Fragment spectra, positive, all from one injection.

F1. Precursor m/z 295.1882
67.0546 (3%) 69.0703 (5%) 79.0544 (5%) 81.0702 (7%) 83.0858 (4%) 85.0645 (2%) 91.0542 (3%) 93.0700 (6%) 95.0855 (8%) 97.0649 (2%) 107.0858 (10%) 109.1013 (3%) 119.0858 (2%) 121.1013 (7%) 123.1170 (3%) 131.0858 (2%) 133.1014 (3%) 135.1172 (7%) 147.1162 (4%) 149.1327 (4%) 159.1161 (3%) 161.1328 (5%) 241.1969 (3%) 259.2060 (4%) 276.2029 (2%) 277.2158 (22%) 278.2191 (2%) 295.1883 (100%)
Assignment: Low-mass fragments fit 123.1170 C9H15+, 109.1013 C8H13+, 97.0649 C6H9O+, 95.0855 C7H11+, 93.0700 C7H9+, 91.0542 C7H7+, 85.0645 C5H9O+, 83.0858 C6H11+, 81.0702 C6H9+, 79.0544 C6H7+, 69.0703 C5H9+, 67.0546 C5H7+. Observed at 227 s.

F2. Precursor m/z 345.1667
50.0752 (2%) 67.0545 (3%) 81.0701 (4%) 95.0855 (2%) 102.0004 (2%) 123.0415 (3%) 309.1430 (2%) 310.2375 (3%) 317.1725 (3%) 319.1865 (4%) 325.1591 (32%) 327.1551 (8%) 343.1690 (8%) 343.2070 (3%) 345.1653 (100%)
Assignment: Low-mass fragments fit 95.0855 C7H11+, 81.0701 C6H9+, 67.0545 C5H7+. Observed at 275 s.

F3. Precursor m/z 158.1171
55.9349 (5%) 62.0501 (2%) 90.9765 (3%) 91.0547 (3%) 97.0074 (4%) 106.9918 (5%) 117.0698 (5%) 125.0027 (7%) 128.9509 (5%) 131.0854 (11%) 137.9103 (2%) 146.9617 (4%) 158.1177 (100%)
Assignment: Not annotated. Observed at 250 s.

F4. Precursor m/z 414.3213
60.0814 (5%)[C3H10N+] 69.0703 (5%)[C5H9+] 81.0702 (6%)[C6H9+] 86.0602 (9%)[C4H8NO+] 87.0440 (7%)[C4H7O2+] 102.0914 (29%)[C5H12NO+] 104.0707 (31%)[C4H10NO2+] 104.1070 (14%)[C5H14NO+] 107.0852 (6%)[C8H11+] 118.0862 (6%)[C5H12NO2+] 130.0864 (9%)[C6H12NO2+] 173.7997 (5%) 175.1172 (5%) 219.9196 (6%) 228.1592 (5%)[C12H22NO3+] 234.9394 (5%) 246.3003 (5%) 414.3218 (100%)[C23H44NO5+ (precursor)]
Assignment: Ion formula probably C23H44NO5+. Observed at 233 s.

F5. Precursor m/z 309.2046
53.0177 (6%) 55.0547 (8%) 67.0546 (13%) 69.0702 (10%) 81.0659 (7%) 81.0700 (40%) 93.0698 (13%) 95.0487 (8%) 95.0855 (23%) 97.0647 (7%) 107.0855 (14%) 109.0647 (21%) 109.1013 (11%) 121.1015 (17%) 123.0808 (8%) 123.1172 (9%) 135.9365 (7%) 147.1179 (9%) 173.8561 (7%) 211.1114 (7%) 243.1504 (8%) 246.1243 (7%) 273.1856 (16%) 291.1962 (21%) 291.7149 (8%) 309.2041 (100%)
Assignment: Low-mass fragments fit 123.1172 C9H15+, 123.0808 C8H11O+, 121.1015 C9H13+, 109.1013 C8H13+, 109.0647 C7H9O+, 107.0855 C8H11+, 97.0647 C6H9O+, 95.0855 C7H11+, 95.0487 C6H7O+, 93.0698 C7H9+, 81.0700 C6H9+, 69.0702 C5H9+, 67.0546 C5H7+, 55.0547 C4H7+. Observed at 282 s.

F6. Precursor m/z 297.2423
55.0547 (16%)[C4H7+] 57.0705 (10%)[C4H9+] 67.0546 (46%)[C5H7+] 69.0702 (29%)[C5H9+] 79.0544 (10%)[C6H7+] 81.0701 (88%)[C6H9+] 83.0857 (32%)[C6H11+] 93.0700 (17%)[C7H9+] 95.0856 (89%)[C7H11+] 97.0649 (15%)[C6H9O+] 97.1014 (26%)[C7H13+] 99.0805 (16%)[C6H11O+] 107.0855 (27%)[C8H11+] 109.1012 (42%)[C8H13+] 121.1011 (29%)[C9H13+] 123.1170 (16%)[C9H15+] 125.0962 (13%)[C8H13O+] 133.0648 (16%)[C9H9O+] 133.1017 (9%)[C10H13+] 135.1165 (24%)[C10H15+] 147.1168 (14%)[C11H15+] 163.1480 (24%)[C12H19+] 181.1587 (10%)[C12H21O+] 232.9286 (10%) 250.9388 (14%) 261.2219 (35%)[C18H29O+] 279.2321 (100%)[C18H31O2+] 297.2408 (13%)[C18H33O3+ (precursor)]
Assignment: Tentatively the lipid FA 18:1;O2 (C18H34O4, [M+H-H2O]+). Observed at 332 s.

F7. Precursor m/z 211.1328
55.0548 (10%)[C4H7+] 67.0545 (24%)[C5H7+] 69.0704 (11%)[C5H9+] 79.0544 (13%)[C6H7+] 81.0337 (16%)[C5H5O+] 81.0700 (60%)[C6H9+] 83.0495 (8%)[C5H7O+] 83.0857 (10%)[C6H11+] 91.0542 (33%)[C7H7+] 93.0699 (11%)[C7H9+] 95.0494 (12%)[C6H7O+] 95.0856 (11%)[C7H11+] 97.0649 (18%)[C6H9O+] 105.0699 (37%)[C8H9+] 107.0857 (15%)[C8H11+] 109.0649 (12%)[C7H9O+] 119.0857 (38%)[C9H11+] 121.1011 (24%)[C9H13+] 123.1166 (25%)[C9H15+] 129.0699 (10%)[C10H9+] 133.1013 (11%)[C10H13+] 147.1168 (100%)[C11H15+] 149.0962 (9%)[C10H13O+] 157.1011 (32%)[C12H13+] 165.1272 (21%)[C11H17O+] 175.1118 (26%)[C12H15O+] 193.1223 (11%)[C12H17O2+] 211.1330 (10%)[C12H19O3+ (precursor)]
Assignment: Tentatively the lipid FA 12:2;O2 (C12H20O4, [M+H-H2O]+). Observed at 242 s.

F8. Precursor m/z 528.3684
62.9974 (2%) 114.8798 (3%) 123.9259 (3%) 162.0912 (10%)[C10H12NO+] 174.0909 (9%)[C11H12NO+] 175.0992 (3%)[C11H13NO+•] 183.0941 (3%) 188.1064 (4%)[C12H14NO+] 202.1221 (6%)[C13H16NO+] 216.1383 (16%)[C14H18NO+] 233.1356 (3%) 267.2485 (3%) 508.9580 (4%) 528.3683 (100%)[C32H50NO5+ (precursor)]
Assignment: Ion formula probably C32H50NO5+. Observed at 320 s.

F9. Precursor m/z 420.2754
64.9959 (6%) 66.9903 (5%) 95.1030 (5%) 101.0599 (7%)[C5H9O2+] 105.0697 (6%)[C8H9+] 110.0601 (22%)[C6H8NO+] 111.0557 (6%) 148.1124 (17%)[C10H14N+] 210.1492 (6%)[C12H20NO2+] 267.2941 (6%) 289.0845 (6%) 362.8413 (6%) 374.1445 (6%) 420.2753 (100%)[C24H38NO5+ (precursor)]
Assignment: Ion formula probably C24H38NO5+. A better scan would help confirm this. Observed at 228 s.

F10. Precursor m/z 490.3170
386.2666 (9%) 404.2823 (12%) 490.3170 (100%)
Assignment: Ion formula probably C28H44NO6+. A better scan would help confirm this. Observed at 272 s.

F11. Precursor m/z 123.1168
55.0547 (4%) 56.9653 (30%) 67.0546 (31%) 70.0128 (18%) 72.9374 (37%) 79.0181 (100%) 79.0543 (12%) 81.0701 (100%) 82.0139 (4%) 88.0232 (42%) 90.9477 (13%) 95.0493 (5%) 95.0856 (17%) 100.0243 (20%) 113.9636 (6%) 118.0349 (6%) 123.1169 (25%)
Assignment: The ion is C9H15+. Possibly formed in the source. Observed at 242 s.

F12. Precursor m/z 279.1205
73.8955 (5%) 81.0701 (15%)[C6H9+] 93.0701 (10%)[C7H9+] 95.0856 (17%)[C7H11+] 107.0858 (13%)[C8H11+] 109.1014 (6%)[C8H13+] 121.1010 (9%)[C9H13+] 122.1042 (6%) 123.0805 (6%)[C8H11O+] 133.1015 (5%)[C10H13+] 135.1168 (6%)[C10H15+] 136.1198 (9%) 150.1359 (10%) 154.0500 (5%) 279.1207 (100%)[C13H20NaO5+ (precursor)]
Assignment: Ion formula probably C13H20NaO5+. Another ion of the same compound would help confirm this. Observed at 252 s.

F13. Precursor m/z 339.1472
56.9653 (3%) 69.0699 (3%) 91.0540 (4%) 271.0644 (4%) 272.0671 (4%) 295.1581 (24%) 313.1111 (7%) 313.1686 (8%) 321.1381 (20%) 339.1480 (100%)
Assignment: Losses from the precursor: CO2 to 295.1581. Low-mass fragments fit 91.0540 C7H7+, 69.0699 C5H9+. Observed at 275 s.

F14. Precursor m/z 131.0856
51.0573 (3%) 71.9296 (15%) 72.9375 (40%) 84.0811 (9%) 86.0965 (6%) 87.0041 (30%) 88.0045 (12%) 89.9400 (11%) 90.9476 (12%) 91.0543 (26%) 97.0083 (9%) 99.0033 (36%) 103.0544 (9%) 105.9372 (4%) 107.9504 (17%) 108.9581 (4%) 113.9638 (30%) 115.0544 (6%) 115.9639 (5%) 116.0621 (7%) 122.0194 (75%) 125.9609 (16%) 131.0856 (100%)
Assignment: Losses from the precursor: C2H4 to 103.0544. Low-mass fragments fit 115.0544 C9H7+, 103.0544 C8H7+, 91.0543 C7H7+. Observed at 256 s.

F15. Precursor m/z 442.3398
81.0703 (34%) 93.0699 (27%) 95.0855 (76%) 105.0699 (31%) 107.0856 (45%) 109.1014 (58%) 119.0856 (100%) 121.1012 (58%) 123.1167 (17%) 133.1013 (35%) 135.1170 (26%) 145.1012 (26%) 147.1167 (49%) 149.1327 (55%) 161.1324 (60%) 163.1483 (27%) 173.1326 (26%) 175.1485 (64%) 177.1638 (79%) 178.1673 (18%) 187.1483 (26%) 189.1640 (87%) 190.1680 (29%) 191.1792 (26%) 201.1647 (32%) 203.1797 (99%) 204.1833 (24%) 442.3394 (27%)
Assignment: Ion formula probably C29H45O3+. What was isolated is the M+1 isotope of that ion. Observed at 324 s.

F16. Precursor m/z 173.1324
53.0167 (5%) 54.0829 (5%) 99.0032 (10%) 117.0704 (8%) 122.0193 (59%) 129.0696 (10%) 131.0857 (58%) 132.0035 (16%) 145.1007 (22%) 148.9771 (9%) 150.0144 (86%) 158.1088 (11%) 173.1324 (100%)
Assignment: The ion is C13H17+. Observed at 322 s.

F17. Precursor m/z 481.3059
55.0547 (13%)[C4H7+] 67.0547 (27%)[C5H7+] 69.0702 (24%)[C5H9+] 79.0545 (57%)[C6H7+] 81.0702 (36%)[C6H9+] 91.0544 (15%)[C7H7+] 93.0700 (94%)[C7H9+] 95.0856 (49%)[C7H11+] 97.1014 (11%)[C7H13+] 105.0698 (20%)[C8H9+] 107.0856 (86%)[C8H11+] 109.1014 (20%)[C8H13+] 117.0699 (12%)[C9H9+] 119.0856 (21%)[C9H11+] 121.1013 (95%)[C9H13+] 133.1012 (23%)[C10H13+] 135.1168 (76%)[C10H15+] 145.1012 (12%)[C11H13+] 147.1167 (15%)[C11H15+] 149.1326 (45%)[C11H17+] 173.1324 (10%)[C13H17+] 175.1483 (11%)[C13H19+] 188.0708 (52%)[C11H10NO2+] 205.0977 (17%)[C11H13N2O2+] 221.1535 (10%)[C14H21O2+] 259.2053 (13%)[C18H27O+] 277.2162 (100%)[C18H29O2+] 464.2816 (11%)
Assignment: Ion formula probably C29H41N2O4+. Observed at 310 s.

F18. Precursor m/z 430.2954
55.0546 (4%)[C4H7+] 59.0176 (1%) 83.0493 (2%)[C5H7O+] 90.9768 (3%) 101.0601 (4%)[C5H9O2+] 123.0417 (3%) 127.0912 (2%) 132.0809 (2%)[C9H10N+] 232.1338 (6%)[C14H18NO2+] 246.1492 (3%)[C15H20NO2+] 312.2320 (12%)[C21H30NO+] 330.2429 (7%)[C21H32NO2+] 430.2957 (100%)[C26H40NO4+ (precursor)]
Assignment: Ion formula probably C26H40NO4+. A better scan would help confirm this. Observed at 286 s.

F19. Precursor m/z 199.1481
138.8767 (6%) 143.0853 (16%)[C11H11+] 157.1014 (25%)[C12H13+] 159.9826 (6%) 171.1158 (8%) 181.0073 (7%) 185.1523 (6%) 199.1483 (100%)[C15H19+ (precursor)]
Assignment: The ion is C15H19+. A better scan would help confirm this. Observed at 284 s.

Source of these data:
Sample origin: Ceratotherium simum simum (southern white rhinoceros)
Mass spectrometer: Q Exactive
Study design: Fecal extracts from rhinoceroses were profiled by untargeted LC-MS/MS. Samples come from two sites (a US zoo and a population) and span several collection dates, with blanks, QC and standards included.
Material: feces
Method: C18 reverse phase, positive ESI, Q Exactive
Extract: methanol-water (1:1)
Sex: female
Setting: zoo
Health: healthy
Latitude and longitude as deposited: 32.88 N, 117.23 W
Study: SD Zoo - Rhino fecal samples 2019
